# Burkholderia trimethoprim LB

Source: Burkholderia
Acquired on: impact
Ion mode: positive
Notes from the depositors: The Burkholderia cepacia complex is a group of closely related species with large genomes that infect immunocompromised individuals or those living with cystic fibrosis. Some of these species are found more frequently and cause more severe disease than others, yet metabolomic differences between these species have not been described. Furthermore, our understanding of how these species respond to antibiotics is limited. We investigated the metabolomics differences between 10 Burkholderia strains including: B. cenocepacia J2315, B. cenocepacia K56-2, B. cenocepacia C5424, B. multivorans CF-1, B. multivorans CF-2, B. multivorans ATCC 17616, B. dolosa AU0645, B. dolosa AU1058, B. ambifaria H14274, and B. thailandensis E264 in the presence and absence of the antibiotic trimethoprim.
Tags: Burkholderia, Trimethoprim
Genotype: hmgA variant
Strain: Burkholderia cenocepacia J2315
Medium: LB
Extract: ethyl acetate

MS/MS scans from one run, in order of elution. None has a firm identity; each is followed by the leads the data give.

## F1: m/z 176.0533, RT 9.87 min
Very strong, above 60% of base peak	160.021 [C9H6NS+ loss of CH4]; 176.052 [C10H10NS+ (precursor)]
Strong, 25-60%	161.028
Medium, 5-25%	117.057; 143.073 [C10H9N+•]
ID: Likely formula C10H9NS ([M+H]+, ion C10H10NS+).
Possible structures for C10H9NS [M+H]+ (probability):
- 0.46 8-methylsulfanylquinoline, CSc1cccc2cccnc12
- 0.54 something else

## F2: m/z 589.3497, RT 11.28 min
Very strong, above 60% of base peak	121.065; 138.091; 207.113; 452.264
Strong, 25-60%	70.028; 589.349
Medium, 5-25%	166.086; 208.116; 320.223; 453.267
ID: By mass alone: 138.091 C8H12NO+, 121.065 C8H9O+, 70.028 C3H4NO+. Candidate ion formulas, none certain: C32H49N2O8+, score 0.46. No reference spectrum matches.

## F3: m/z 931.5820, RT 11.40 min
Very strong, above 60% of base peak	325.273 [C20H37O3+]; 466.292 [C22H45NO7P+]
Strong, 25-60%	931.576 [C44H89N2O14P2+ (precursor)]
Medium, 5-25%	216.063 [C5H15NO6P+]; 294.279 [C19H36NO+]; 326.277; 467.295
Weak, below 5%	251.235
ID: Tentative composition C44H89N2O14P2+. Likely class: Glycerophospholipids.

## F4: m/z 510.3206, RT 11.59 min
Very strong, above 60% of base peak	119.085 [C9H11+]; 510.319 [C24H49NO8P+ (precursor)]
Strong, 25-60%	91.054 [C7H7+]; 98.984 [H4O4P+]; 155.011 [C3H8O5P+]; 215.046 [C9H12O4P+]; 369.299 [C22H41O4+]
Medium, 5-25%	393.149; 449.266 [C22H42O7P+ loss of C2H7NO]; 492.308 [C24H47NO7P+ loss of H2O]
ID: Likely formula C24H48NO8P ([M+H]+, ion C24H49NO8P+). Likely class: Glycerophospholipids. A better scan would help confirm this.

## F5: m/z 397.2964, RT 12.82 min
Very strong, above 60% of base peak	271.154 [C14H23O5+]
Strong, 25-60%	121.065 [C8H9O+]
Medium, 5-25%	85.102 [C6H13+]; 89.060; 93.070 [C7H9+]; 133.086; 165.091 [C10H13O2+]; 177.111; 209.118; 272.158
ID: [M+H]+ of C23H40O5; a weak lead is nonoxynol 4, CCCCCCCCCc1ccc(OCCOCCOCCOCCO)cc1 or something close to it.
Possible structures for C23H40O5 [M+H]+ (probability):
- 0.25 CCCCCCC(C)(C)c1ccc(OCCOCCOCCOCCO)cc1
- 0.19 nonoxynol 4, CCCCCCCCCc1ccc(OCCOCCOCCOCCO)cc1
- 0.56 something else

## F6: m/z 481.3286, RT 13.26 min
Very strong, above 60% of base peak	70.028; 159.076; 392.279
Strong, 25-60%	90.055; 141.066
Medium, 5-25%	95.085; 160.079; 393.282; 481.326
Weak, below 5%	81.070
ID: Candidate ion formulas, none certain: C26H45N2O6+, score 0.86. Under C26H45N2O6+: fragments: 392.279 C23H38NO4+, 159.076 C6H11N2O3+, 141.066 C6H9N2O2+, 95.085 C7H11+, 90.055 C3H8NO2+, 81.070 C6H9+, 70.028 C3H4NO+. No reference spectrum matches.

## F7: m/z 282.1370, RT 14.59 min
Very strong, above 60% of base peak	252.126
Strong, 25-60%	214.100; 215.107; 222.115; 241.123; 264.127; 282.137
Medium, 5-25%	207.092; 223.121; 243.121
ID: Mass differences fit H2O to 264.127, CH2O to 252.126, C2H4O2 to 222.115. No formula scored well. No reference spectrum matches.

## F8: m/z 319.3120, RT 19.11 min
Very strong, above 60% of base peak	319.310 [C21H39N2+ (precursor)]
Strong, 25-60%	123.091 [C7H11N2+]
Medium, 5-25%	122.083 [C7H10N2+•]
Weak, below 5%	124.094; 135.091 [C8H11N2+]; 136.100; 149.108 [C9H13N2+]; 304.286
ID: [M]+ of C21H39N2; probably N,N-dimethyl-1-tetradecylpyridin-1-ium-4-amine, CCCCCCCCCCCCCC[n+]1ccc(N(C)C)cc1 or a near isomer.
Possible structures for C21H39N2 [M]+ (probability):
- 0.72 N,N-dimethyl-1-tetradecylpyridin-1-ium-4-amine, CCCCCCCCCCCCCC[n+]1ccc(N(C)C)cc1
- 0.28 something else
